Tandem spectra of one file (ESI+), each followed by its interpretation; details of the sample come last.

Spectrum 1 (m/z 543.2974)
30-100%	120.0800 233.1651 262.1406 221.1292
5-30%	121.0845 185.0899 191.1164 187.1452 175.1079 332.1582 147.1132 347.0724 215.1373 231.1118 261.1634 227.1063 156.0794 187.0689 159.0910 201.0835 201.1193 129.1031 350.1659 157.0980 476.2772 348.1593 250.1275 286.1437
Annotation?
By mass alone: 159.0910 C10H11N2+, 147.1132 C6H15N2O2+, 120.0800 C8H10N+. Often a marker: 120.0800 (phenylalanine immonium); isomers are possible. RT = 3.6 min

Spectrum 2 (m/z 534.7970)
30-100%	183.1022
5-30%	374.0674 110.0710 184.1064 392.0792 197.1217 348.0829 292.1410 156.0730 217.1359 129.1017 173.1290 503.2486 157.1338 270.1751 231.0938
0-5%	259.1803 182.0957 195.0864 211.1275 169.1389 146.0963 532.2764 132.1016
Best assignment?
By mass alone: 157.1338 C8H17N2O+, 110.0710 C5H8N3+. RT = 3.7 min

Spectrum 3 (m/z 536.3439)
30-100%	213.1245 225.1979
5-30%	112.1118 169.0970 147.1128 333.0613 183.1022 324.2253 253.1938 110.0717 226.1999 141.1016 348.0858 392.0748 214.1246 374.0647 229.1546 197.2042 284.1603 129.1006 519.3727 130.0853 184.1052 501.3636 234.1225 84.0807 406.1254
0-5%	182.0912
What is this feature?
By mass alone: 169.0970 C8H13N2O2+, 147.1128 C6H15N2O2+, 112.1118 C7H14N+, 84.0807 C5H10N+. RT = 3.8 min

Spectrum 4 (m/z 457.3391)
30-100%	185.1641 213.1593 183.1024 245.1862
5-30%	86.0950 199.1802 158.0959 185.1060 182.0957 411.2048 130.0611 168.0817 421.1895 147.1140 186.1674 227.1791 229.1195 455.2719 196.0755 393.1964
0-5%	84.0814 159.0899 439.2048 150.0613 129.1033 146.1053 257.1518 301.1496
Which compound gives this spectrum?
Tentative composition C23H45N4O5+. RT = 3.8 min.
Peaks: m/z 84.0814 C5H10N+; m/z 130.0611 C4H8N3O2+; m/z 158.0959 C11H12N+; m/z 182.0957 C13H12N+; m/z 185.1641 C10H21N2O+; m/z 196.0755 C13H10NO+; m/z 199.1802 C11H23N2O+; m/z 213.1593 C11H21N2O2+; m/z 227.1791 C17H23+; m/z 245.1862 C12H25N2O3+; m/z 301.1496 C12H21N4O5+

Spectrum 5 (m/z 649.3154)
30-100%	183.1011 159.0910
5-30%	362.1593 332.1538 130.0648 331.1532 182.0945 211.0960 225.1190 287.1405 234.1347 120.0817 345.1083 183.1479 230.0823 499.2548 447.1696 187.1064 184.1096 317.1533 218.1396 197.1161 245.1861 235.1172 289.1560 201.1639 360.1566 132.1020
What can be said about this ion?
By mass alone: 159.0910 C10H11N2+, 132.1020 C6H14NO2+, 130.0648 C9H8N+. Often a marker: 159.0910 (tryptophan immonium), 130.0648 (indole methylene); isomers are possible. RT = 4.3 min

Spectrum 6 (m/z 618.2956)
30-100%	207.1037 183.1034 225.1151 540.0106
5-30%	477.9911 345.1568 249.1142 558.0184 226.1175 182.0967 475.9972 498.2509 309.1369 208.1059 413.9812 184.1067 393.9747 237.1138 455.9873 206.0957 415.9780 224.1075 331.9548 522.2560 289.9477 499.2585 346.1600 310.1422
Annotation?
Tentative formulas, best first: C38H40N3O5+ (score 0.28, explains 65%). RT = 5.0 min

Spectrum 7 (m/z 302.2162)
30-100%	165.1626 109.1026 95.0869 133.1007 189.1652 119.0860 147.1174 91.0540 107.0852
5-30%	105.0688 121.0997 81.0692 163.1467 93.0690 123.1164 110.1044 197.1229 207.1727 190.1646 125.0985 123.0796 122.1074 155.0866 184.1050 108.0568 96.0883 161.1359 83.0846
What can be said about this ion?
By mass alone: 123.1164 C9H15+, 91.0540 C7H7+, 81.0692 C6H9+. Often a marker: 91.0540 (benzyl or tropylium); isomers are possible. RT = 5.4 min

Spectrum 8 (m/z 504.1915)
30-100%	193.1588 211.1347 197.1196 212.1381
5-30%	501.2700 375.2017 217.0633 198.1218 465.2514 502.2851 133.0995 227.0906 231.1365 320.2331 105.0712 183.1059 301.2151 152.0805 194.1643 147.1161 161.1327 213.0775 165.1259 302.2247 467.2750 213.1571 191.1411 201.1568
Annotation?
By mass alone: 161.1327 C12H17+, 147.1161 C11H15+. RT = 5.5 min

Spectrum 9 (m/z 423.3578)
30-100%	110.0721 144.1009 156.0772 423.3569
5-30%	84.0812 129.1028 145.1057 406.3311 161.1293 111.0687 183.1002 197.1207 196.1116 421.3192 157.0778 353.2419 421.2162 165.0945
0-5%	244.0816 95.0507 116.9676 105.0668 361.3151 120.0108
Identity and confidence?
Tentative composition C25H47N2O3+. RT = 6.3 min.
Peaks: m/z 84.0812 C5H10N+; m/z 129.1028 C6H13N2O+; m/z 144.1009 C7H14NO2+; m/z 196.1116 C14H14N+; m/z 406.3311 C25H44NO3+ (NH3 lost); m/z 423.3569 C25H47N2O3+ (precursor)

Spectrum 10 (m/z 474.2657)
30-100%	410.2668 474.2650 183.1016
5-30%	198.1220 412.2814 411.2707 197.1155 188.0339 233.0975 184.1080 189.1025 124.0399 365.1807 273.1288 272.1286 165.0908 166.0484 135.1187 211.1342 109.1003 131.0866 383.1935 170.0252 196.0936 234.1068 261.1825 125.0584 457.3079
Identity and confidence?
Tentative composition C25H41NNaO4S+. Another ion of the same compound would help confirm this. RT = 6.8 min.
Peaks: m/z 109.1003 C8H13+; m/z 124.0399 C6H6NO2+; m/z 165.0908 C10H13O2+; m/z 170.0252 C5H9NNaO2S+; m/z 183.1016 C10H15O3+; m/z 188.0339 C10H6NO3+; m/z 196.0936 C8H15NNaO3+; m/z 197.1155 C9H18NaO3+; m/z 233.0975 C12H18NaOS+; m/z 261.1825 C15H26NaO2+; m/z 272.1286 C11H23NNaO3S+; m/z 273.1288 C15H22NaOS+; m/z 410.2668 C24H37NNaO3+ (CH4OS lost); m/z 412.2814 C24H39NNaO3+ (CH2OS lost); m/z 474.2650 C25H41NNaO4S+ (precursor)

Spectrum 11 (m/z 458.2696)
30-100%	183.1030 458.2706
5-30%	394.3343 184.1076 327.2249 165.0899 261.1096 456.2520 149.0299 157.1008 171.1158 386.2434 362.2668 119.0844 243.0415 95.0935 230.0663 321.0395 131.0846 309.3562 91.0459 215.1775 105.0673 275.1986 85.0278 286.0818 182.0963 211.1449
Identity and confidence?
The ion is C25H41NNaO3S+. Another ion of the same compound would help confirm this. RT = 7.7 min

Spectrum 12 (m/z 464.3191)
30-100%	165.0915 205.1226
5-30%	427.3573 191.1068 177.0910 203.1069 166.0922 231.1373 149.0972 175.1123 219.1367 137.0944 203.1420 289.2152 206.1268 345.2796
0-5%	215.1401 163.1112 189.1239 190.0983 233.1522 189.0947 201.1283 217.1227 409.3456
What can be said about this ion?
The ion is C27H46NO3S+. This scan alone may not settle the call. RT = 8.1 min.
Peaks: m/z 163.1112 C11H15O+; m/z 165.0915 C10H13O2+; m/z 175.1123 C12H15O+; m/z 177.0910 C11H13O2+; m/z 189.0947 C9H17O2S+; m/z 191.1068 C12H15O2+; m/z 203.1069 C13H15O2+; m/z 203.1420 C14H19O+; m/z 205.1226 C13H17O2+; m/z 217.1227 C14H17O2+; m/z 219.1367 C14H19O2+; m/z 231.1373 C15H19O2+; m/z 289.2152 C19H29O2+; m/z 345.2796 C23H37O2+

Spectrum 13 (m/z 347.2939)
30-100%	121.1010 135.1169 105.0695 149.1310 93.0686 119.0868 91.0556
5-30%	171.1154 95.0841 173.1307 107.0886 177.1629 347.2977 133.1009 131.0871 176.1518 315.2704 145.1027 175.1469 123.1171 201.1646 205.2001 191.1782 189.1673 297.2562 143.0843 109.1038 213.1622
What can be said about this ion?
Tentative composition C23H39O2+. This scan alone may not settle the call. RT = 9.1 min

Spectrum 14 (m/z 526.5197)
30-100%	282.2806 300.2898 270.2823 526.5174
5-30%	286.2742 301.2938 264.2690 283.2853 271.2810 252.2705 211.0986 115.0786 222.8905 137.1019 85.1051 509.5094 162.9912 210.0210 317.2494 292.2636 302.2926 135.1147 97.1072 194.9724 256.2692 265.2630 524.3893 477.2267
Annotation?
Tentative composition C33H68NO3+. RT = 9.2 min

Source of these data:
Organism or sample type: Mus musculus
Mass spectrometer: impact
Study design: Mouse caecum tissue extracts were profiled by untargeted LC-MS/MS to study metabolites linked to intestinal FXR agonism and colon cancer. Runs include healthy caecum samples, colorectal cancer samples, solvent blanks, wash runs and standard mixes.
Extract: methanol-water (1:1)
Method: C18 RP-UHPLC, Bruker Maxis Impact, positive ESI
Material: caecum tissue
Health: healthy
Data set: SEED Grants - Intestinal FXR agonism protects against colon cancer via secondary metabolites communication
